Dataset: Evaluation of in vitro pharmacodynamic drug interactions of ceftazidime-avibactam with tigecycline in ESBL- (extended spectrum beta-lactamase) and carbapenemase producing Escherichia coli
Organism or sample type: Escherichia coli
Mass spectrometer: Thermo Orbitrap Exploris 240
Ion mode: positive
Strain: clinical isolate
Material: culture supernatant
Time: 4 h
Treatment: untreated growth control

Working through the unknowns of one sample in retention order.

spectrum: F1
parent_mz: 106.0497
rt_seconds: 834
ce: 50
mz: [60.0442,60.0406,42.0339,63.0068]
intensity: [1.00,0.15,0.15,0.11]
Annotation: Tentatively SERINE, NC(CO)C(=O)O or a related isomer (C3H7NO3, [M+H]+). Confidence 0.65.
Annotated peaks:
- 63.0068 CH3O3+ (loss of C2H5N)
- 60.0442 C2H6NO+ (loss of CH2O2)
- 42.0339 C2H4N+ (loss of CH2O2 + H2O)
Ranked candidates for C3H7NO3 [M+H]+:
- SERINE, NC(CO)C(=O)O (0.34)
- Hydroxyalanine, CC(NO)C(=O)O (0.07)
- Isoserine, NCC(O)C(=O)O (0.04)
- other (0.55)

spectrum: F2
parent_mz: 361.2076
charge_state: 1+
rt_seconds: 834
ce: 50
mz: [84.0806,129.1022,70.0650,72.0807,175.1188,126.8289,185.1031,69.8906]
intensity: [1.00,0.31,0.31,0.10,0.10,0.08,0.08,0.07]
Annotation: Tentatively Lys-Val-Asp, CC(C)C(NC(=O)C(N)CCCCN)C(=O)NC(CC(=O)O)C(=O)O or a related isomer (C15H28N4O6, [M+H]+). Confidence 0.52.
Annotated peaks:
- 185.1031 C7H13N4O2+ (loss of C8H16O4)
- 175.1188 C6H15N4O2+ (loss of C9H14O4)
- 129.1022 C6H13N2O+
- 84.0806 C5H10N+
- 72.0807 C4H10N+
- 70.0650 C4H8N+
Ranked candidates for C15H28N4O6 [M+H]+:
- Lys-Val-Asp, CC(C)C(NC(=O)C(N)CCCCN)C(=O)NC(CC(=O)O)C(=O)O (0.30)
- other (0.70)

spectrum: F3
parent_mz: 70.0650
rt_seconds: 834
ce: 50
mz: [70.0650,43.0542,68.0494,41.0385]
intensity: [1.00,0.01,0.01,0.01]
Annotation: Ion formula C4H8N+; adduct and structure open. Possibly formed in the source. Confidence 0.99.
Annotated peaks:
- 70.0650 precursor
- 43.0542 C3H7+ (loss of HCN)
- 41.0385 C3H5+ (loss of CH3N)

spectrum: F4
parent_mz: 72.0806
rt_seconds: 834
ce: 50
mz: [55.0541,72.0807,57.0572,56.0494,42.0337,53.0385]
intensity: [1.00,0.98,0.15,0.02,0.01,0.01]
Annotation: Ion formula C4H10N+; adduct and structure open. Possibly formed in the source. Confidence 1.00.
Annotated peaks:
- 72.0807 precursor
- 55.0541 C4H7+ (loss of NH3)

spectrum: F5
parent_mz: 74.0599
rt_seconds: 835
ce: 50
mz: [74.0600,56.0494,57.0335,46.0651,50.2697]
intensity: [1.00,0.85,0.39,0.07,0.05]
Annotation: Ion C3H8NO+, likely [M+H]+ of C3H7NO; structure open. Confidence 0.89.
Annotated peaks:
- 74.0600 precursor
- 57.0335 C3H5O+ (loss of NH3)
- 56.0494 C3H6N+ (loss of H2O)
- 46.0651 C2H8N+ (loss of CO)
Ranked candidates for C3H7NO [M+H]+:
- Aminoacetone, CC(=O)CN (0.39)
- Propanamide, CCC(N)=O (0.09)
- 2-aminoprop-2-en-1-ol, C=C(N)CO (0.03)
- other (0.49)

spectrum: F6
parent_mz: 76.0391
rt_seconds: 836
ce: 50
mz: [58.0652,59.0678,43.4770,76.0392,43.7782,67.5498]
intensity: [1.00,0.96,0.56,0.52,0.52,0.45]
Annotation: Best ion formula, uncertain: C2H6NO2+. Much of the strong signal is not assigned to this ion.

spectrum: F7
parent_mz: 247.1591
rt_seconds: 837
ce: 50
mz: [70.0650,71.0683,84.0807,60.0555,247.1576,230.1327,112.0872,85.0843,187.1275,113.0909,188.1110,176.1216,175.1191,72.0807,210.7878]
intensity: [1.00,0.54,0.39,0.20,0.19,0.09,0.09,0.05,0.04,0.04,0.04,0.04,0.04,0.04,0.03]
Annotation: Ion C9H20N5O3+, likely [M+H]+ of C9H19N5O3; structure open. The selected precursor is its M+1 isotope peak. Confidence 0.87.

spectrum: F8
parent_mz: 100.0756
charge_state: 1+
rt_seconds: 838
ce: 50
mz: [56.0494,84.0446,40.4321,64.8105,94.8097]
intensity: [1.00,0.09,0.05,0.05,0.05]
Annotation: Ion formula C5H10NO+; adduct and structure open. Confidence 0.99.
Annotated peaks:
- 84.0446 C4H6NO+ (loss of CH4)
- 56.0494 C3H6N+ (loss of C2H4O)

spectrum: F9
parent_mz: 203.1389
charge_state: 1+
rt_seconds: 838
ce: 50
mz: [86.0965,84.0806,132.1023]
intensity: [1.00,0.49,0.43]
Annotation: Ion C9H19N2O3+, likely [M+H]+ of C9H18N2O3; structure open. Class: Carboxylic acids and derivatives. Confidence 0.97.
Annotated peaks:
- 132.1023 C6H14NO2+ (loss of C3H5NO)
- 86.0965 C5H12N+ (loss of C4H7NO3)
- 84.0806 C5H10N+ (loss of C4H9NO3)
Ranked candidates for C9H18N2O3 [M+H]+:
- Ala-Leu, CC(C)CC(NC(=O)C(C)N)C(=O)O (0.39)
- Ala-Ile, CCC(C)C(NC(=O)C(C)N)C(=O)O (0.10)
- other (0.51)

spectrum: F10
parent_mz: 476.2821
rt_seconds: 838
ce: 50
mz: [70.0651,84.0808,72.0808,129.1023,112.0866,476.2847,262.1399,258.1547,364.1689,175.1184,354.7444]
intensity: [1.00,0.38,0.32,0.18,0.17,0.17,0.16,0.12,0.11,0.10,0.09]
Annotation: Best ion formula, uncertain: C19H38N7O7+. Confidence 0.51.
Annotated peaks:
- 476.2847 precursor
- 364.1689 C12H24N6O7+•
- 262.1399 C10H20N3O5+
- 175.1184 C6H15N4O2+
- 129.1023 C6H13N2O+
- 112.0866 C5H10N3+
- 84.0808 C5H10N+
- 72.0808 C4H10N+
- 70.0651 C4H8N+

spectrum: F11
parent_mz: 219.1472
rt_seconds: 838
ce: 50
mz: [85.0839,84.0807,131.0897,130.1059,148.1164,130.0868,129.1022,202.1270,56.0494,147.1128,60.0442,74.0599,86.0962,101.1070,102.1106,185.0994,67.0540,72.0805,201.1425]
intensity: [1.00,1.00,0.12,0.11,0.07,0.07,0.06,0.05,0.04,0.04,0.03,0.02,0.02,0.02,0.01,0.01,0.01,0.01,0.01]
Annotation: Small ions: 129.1022 C6H13N2O+, 84.0807 C5H10N+. Commonly read as 84.0807 (lysine or pipecolate immonium), though other structures fit. No confident formula. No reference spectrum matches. The spectrum may be mixed.

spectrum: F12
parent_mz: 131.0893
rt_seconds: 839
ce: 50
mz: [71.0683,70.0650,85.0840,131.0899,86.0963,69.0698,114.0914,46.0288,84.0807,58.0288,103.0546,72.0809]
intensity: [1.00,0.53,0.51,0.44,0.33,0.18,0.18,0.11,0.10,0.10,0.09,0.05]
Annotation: Ion formula C6H12NO2+; adduct and structure open. The selected precursor is its M+1 isotope peak. The spectrum may be mixed.

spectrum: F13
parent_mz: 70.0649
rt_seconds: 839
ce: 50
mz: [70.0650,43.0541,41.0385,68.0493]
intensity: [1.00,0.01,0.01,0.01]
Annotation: Ion formula C4H8N+; adduct and structure open. Possibly formed in the source. Confidence 0.99.
Annotated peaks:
- 70.0650 precursor
- 43.0541 C3H7+ (loss of HCN)
- 41.0385 C3H5+ (loss of CH3N)

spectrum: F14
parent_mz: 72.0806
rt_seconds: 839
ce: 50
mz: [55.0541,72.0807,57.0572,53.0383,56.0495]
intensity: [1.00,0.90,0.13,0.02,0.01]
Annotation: Ion formula C4H10N+; adduct and structure open. Possibly formed in the source. Confidence 1.00.
Annotated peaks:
- 72.0807 precursor
- 55.0541 C4H7+ (loss of NH3)

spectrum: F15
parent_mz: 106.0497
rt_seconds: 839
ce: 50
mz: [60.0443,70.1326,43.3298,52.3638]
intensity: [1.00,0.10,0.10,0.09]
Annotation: Ion C3H8NO3+, likely [M+H]+ of C3H7NO3; structure open. Class: Carboxylic acids and derivatives. A better scan would help confirm this. Confidence 0.83.
Annotated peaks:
- 60.0443 C2H6NO+ (loss of CH2O2)
Ranked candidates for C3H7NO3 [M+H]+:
- SERINE, NC(CO)C(=O)O (0.31)
- other (0.69)

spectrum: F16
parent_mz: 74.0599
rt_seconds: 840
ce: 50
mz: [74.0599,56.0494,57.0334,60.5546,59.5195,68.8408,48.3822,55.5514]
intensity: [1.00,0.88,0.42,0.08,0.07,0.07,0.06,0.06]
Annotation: Ion C3H8NO+, likely [M+H]+ of C3H7NO; structure open. Confidence 0.89.
Annotated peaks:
- 74.0599 precursor
- 57.0334 C3H5O+ (loss of NH3)
- 56.0494 C3H6N+ (loss of H2O)
Ranked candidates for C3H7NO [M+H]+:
- Aminoacetone, CC(=O)CN (0.39)
- Propanamide, CCC(N)=O (0.09)
- 2-aminoprop-2-en-1-ol, C=C(N)CO (0.03)
- other (0.49)

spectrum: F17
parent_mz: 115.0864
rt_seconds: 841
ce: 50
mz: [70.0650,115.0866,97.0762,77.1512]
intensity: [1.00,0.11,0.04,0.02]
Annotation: Ion formula C5H11N2O+; adduct and structure open. Class: Carboxylic acids and derivatives. Confidence 1.00.
Annotated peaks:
- 115.0866 precursor
- 97.0762 C5H9N2+ (loss of H2O)
- 70.0650 C4H8N+ (loss of CH3NO)
Ranked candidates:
- 3-aminopiperidin-2-one, NC1CCCNC1=O as [M+H]+ (0.27)
- Ornithine, NCCCC(N)C(=O)O as [M+H-H2O]+ (0.27)
- prolinamide, NC(=O)C1CCCN1 as [M+H]+ (0.07)
- other (0.39)

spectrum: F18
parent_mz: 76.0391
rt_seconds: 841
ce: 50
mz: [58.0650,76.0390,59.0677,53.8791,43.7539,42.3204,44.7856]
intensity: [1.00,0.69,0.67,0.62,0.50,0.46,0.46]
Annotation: Best ion formula, uncertain: C2H6NO2+. Much of the strong signal is not assigned to this ion.

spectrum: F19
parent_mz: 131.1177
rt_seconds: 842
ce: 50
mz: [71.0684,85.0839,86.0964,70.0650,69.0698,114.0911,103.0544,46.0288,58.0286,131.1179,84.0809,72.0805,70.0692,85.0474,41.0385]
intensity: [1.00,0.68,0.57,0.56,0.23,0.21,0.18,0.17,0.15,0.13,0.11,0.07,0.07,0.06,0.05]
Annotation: Ion formula C6H15N2O+; adduct and structure open. Confidence 1.00. The spectrum may be mixed.
Annotated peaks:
- 131.1179 precursor
- 114.0911 C6H12NO+ (loss of NH3)
- 86.0964 C5H12N+ (loss of CH3NO)
- 84.0809 C5H10N+ (loss of CH5NO)
- 72.0805 C4H10N+ (loss of C2H5NO)
- 70.0650 C4H8N+ (loss of C2H7NO)
- 69.0698 C5H9+ (loss of CH6N2O)
- 58.0286 C2H4NO+ (loss of C4H11N)
- 46.0288 CH4NO+ (loss of C5H11N)
- 41.0385 C3H5+ (loss of C3H10N2O)
